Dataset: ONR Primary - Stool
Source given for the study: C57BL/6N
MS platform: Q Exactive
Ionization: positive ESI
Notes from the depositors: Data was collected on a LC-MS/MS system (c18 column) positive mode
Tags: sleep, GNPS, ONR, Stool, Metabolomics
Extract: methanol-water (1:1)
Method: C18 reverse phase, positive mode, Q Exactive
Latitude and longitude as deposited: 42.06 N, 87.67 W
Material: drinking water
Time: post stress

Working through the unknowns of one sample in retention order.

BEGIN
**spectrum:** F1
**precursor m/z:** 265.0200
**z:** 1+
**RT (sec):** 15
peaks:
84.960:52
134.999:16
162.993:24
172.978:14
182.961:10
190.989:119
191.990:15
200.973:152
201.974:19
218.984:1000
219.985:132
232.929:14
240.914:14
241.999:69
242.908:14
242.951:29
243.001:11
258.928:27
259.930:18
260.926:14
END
Likely inorganic or metal-containing ion. Estimated probability 0.80.

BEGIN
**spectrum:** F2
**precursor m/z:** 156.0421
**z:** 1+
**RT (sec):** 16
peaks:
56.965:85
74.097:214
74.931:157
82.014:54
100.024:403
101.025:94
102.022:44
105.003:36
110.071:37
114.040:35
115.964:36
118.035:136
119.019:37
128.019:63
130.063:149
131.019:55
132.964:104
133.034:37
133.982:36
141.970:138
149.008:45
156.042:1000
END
Likely inorganic or metal-containing ion. This scan alone may not settle the call. Estimated probability 0.78.

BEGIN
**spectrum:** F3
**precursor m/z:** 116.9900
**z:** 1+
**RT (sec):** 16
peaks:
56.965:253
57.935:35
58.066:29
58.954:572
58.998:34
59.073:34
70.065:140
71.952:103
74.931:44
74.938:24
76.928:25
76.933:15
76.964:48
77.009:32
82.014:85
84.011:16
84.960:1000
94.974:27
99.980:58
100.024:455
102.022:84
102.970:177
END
Likely inorganic or metal-containing ion. Estimated probability 0.80.

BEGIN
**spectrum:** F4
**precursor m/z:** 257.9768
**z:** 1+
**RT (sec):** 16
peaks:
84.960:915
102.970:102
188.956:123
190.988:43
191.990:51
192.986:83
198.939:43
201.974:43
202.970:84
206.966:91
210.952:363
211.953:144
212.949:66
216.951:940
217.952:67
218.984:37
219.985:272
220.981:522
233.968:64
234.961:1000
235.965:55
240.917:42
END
Likely inorganic or metal-containing ion. Estimated probability 0.80.

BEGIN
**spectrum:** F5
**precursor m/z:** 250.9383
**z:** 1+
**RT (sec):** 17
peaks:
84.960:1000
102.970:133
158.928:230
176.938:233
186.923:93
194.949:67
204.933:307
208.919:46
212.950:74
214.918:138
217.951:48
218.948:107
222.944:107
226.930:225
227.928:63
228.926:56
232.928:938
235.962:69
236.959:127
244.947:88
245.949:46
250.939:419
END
Likely inorganic or metal-containing ion. Estimated probability 0.80.

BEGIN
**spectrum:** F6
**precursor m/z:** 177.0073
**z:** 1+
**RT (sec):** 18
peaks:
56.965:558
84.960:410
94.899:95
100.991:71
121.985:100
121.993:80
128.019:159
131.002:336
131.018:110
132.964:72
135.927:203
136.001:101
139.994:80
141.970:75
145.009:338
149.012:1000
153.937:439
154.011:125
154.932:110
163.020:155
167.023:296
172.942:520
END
Probably not a sample metabolite as such: calcium adduct ion, CaC4H9O5+. This scan alone may not settle the call. Estimated probability 0.95.

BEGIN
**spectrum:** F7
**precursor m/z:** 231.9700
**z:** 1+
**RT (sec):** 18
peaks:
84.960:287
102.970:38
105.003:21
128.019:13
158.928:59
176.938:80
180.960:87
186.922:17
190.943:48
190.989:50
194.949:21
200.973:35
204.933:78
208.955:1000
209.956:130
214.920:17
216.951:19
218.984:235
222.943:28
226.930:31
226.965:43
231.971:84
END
Likely inorganic or metal-containing ion. Estimated probability 0.80.

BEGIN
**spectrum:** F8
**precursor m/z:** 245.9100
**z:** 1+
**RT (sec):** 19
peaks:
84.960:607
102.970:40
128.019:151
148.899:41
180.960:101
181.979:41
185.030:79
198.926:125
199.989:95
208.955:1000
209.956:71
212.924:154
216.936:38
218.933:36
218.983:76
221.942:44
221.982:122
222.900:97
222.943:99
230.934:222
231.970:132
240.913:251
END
Likely inorganic or metal-containing ion. Estimated probability 0.80.

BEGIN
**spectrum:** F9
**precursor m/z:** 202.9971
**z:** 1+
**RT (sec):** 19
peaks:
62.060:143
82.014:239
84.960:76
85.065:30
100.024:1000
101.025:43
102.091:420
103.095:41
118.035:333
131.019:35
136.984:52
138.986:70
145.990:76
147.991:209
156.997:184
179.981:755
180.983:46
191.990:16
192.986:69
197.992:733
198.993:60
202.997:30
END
Probably not a sample metabolite as such: magnesium adduct ion, MgC4H7N2O4S+. Estimated probability 0.50.

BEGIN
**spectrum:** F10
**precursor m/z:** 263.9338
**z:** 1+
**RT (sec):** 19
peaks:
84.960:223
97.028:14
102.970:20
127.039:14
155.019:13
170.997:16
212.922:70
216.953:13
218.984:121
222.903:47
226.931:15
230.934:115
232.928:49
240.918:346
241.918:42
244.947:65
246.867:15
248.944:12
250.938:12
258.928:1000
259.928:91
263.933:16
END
Likely inorganic or metal-containing ion. Estimated probability 0.80.

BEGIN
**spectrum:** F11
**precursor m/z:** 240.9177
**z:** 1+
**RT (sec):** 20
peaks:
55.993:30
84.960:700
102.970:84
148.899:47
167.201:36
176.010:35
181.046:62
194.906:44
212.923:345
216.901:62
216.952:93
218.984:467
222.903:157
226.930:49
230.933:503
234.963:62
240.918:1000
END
Likely inorganic or metal-containing ion. Estimated probability 0.80.

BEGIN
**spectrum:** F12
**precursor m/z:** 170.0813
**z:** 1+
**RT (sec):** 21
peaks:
72.045:40
88.968:31
89.071:28
100.024:45
107.960:52
124.076:30
128.019:176
128.951:200
129.020:56
130.017:47
132.964:79
134.060:264 C8H8NO+ (loss of 2 H2O)
140.003:83
141.970:88
146.030:41
146.961:111
146.995:60
149.008:139
152.071:1000 C8H10NO2+ (loss of H2O)
153.075:39
156.997:28
170.081:207 C8H12NO3+ precursor
END
Ion C8H12NO3+, likely [M+H]+ of C8H11NO3; structure open. Estimated probability 0.90.
Ranked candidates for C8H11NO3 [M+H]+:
  40% pyridoxine, Cc1ncc(CO)c(CO)c1O
  4% 2,5-bis(hydroxymethyl)-4-methylpyridin-3-ol, Cc1c(CO)cnc(CO)c1O
  56% other

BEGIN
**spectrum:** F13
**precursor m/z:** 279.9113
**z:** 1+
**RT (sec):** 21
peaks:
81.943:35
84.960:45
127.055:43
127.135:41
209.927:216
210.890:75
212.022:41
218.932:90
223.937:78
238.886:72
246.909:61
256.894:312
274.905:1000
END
Likely inorganic or metal-containing ion. Estimated probability 0.80.

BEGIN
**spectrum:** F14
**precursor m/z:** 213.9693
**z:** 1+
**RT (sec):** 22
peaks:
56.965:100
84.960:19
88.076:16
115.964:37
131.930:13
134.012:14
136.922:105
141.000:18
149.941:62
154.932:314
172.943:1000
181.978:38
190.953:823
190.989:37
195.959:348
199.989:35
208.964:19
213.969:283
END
Likely inorganic or metal-containing ion. Estimated probability 0.80.

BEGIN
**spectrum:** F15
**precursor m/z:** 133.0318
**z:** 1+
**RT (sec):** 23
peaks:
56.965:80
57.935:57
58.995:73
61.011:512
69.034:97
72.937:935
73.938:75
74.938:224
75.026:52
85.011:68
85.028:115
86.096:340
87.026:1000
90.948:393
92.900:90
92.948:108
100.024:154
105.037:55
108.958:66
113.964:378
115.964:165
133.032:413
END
Mass differences fit CH2O2 to 87.026, CH4S to 85.028.

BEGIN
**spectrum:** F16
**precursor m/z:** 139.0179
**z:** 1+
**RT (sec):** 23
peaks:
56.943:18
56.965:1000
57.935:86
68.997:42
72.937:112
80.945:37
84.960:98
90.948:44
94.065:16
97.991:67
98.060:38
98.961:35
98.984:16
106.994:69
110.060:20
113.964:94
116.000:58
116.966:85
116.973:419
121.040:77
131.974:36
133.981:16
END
Likely inorganic or metal-containing ion. Estimated probability 0.80.

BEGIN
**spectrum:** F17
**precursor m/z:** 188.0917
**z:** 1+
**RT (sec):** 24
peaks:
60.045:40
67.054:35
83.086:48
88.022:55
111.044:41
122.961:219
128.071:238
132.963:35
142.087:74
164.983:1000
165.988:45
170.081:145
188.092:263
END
Ion formula C8H14NO4+; adduct and structure open. This scan alone may not settle the call. Much of the strong signal is not assigned to this ion.

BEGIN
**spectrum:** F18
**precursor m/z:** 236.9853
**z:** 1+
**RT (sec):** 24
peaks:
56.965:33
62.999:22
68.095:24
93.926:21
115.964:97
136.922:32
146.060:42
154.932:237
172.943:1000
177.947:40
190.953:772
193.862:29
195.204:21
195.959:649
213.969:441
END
Likely inorganic or metal-containing ion. Estimated probability 0.80.

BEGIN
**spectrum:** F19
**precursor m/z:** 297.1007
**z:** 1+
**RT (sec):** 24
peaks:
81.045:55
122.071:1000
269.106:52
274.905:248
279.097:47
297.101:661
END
Not annotated.

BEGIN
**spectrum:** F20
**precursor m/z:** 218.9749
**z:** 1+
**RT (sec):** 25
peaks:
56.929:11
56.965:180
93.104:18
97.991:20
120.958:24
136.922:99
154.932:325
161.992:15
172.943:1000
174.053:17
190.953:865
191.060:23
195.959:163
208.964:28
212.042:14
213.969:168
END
Likely inorganic or metal-containing ion. Estimated probability 0.80.

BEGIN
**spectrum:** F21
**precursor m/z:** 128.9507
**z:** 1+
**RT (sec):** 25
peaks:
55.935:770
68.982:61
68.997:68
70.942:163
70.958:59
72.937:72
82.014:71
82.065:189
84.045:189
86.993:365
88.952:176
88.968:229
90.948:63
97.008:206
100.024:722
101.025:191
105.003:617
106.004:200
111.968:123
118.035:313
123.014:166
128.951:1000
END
Likely inorganic or metal-containing ion. This scan alone may not settle the call. Estimated probability 0.78.

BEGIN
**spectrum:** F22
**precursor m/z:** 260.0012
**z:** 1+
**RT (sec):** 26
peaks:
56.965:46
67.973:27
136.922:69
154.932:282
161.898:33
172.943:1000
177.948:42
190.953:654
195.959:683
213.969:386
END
Likely inorganic or metal-containing ion. Estimated probability 0.80.
